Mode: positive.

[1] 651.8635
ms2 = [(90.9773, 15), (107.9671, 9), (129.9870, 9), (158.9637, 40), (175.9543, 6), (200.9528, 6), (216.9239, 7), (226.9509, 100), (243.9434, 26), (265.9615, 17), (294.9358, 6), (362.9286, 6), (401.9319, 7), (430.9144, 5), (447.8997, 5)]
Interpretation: Reads as inorganic or metal-containing ion. Estimated probability 0.80. Observed at 12.0 min.

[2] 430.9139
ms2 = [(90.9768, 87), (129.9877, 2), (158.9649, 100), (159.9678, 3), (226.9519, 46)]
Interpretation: Reads as inorganic or metal-containing ion. Estimated probability 0.80. Observed at 12.0 min.

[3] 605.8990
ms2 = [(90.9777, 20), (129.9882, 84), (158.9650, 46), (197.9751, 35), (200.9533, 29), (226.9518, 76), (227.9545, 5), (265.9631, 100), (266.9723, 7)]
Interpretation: Reads as inorganic or metal-containing ion. Estimated probability 0.80. Observed at 12.1 min.

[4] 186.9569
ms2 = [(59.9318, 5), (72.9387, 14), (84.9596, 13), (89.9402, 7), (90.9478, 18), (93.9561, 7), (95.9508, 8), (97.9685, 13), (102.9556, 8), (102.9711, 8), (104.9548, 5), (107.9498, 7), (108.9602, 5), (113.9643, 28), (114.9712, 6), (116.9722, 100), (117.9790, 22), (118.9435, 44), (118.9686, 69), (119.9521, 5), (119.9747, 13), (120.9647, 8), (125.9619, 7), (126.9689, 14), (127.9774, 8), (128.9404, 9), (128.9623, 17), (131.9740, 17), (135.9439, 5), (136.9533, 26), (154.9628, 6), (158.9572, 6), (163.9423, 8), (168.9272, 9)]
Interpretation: Reads as inorganic or metal-containing ion. Estimated probability 0.80. Observed at 12.4 min.

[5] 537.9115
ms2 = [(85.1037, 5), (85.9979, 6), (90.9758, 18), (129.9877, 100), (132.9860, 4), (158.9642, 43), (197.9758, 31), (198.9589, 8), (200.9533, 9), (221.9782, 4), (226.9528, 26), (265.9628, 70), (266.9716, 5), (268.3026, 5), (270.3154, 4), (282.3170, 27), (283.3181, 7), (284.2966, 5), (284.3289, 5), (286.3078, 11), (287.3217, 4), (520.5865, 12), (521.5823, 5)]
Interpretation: Reads as inorganic or metal-containing ion. Estimated probability 0.80. Observed at 11.9 min.

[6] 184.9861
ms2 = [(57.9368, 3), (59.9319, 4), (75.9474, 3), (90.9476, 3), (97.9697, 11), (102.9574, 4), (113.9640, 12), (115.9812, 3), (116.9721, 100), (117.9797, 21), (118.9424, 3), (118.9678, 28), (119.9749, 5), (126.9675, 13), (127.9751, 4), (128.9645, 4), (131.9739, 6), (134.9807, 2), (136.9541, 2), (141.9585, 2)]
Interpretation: Reads as inorganic or metal-containing ion. Estimated probability 0.80. Observed at 12.3 min.

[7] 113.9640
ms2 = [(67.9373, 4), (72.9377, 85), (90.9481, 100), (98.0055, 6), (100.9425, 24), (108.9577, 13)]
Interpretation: Reads as inorganic or metal-containing ion. Estimated probability 0.80. Observed at 12.4 min.

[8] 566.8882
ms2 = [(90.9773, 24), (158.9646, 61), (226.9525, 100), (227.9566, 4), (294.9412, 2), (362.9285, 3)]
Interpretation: Reads as inorganic or metal-containing ion. Estimated probability 0.80. Observed at 12.2 min.

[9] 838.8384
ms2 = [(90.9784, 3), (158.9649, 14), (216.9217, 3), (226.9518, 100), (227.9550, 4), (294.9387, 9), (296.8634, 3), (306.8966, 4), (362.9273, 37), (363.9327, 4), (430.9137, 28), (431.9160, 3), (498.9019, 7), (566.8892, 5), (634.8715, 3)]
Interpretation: Likely salt cluster ion: C9H8O17F12P2Na7+. Estimated probability 0.76. Observed at 12.2 min.

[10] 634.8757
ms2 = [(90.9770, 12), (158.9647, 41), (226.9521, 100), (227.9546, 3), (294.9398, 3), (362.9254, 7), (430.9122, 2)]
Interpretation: Reads as inorganic or metal-containing ion. Estimated probability 0.80. Observed at 12.2 min.

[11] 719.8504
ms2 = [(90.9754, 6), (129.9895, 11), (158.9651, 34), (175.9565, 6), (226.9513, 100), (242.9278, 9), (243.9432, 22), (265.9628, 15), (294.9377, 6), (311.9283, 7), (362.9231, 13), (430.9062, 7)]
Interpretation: Likely salt cluster ion: C9H9NO21Na11+. Estimated probability 0.83. Observed at 11.9 min.

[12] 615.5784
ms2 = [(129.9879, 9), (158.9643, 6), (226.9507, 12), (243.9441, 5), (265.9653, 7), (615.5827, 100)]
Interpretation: Reads as inorganic or metal-containing ion. Estimated probability 0.80. Observed at 11.9 min.

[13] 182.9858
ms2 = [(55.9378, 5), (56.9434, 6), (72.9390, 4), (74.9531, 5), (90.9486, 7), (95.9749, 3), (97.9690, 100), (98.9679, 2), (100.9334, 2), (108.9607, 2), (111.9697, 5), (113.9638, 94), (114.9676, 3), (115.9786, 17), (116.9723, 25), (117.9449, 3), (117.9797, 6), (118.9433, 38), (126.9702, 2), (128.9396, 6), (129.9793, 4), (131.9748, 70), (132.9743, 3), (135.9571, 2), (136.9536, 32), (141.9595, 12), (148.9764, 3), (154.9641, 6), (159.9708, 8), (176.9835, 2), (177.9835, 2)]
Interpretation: Reads as inorganic or metal-containing ion. Estimated probability 0.80. Observed at 12.4 min.

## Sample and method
The study covers: Mus musculus, Trypanosoma cruzi
Instrument: impact
Sample metadata: method: LC-MS C18 positive ESI, maXis Impact
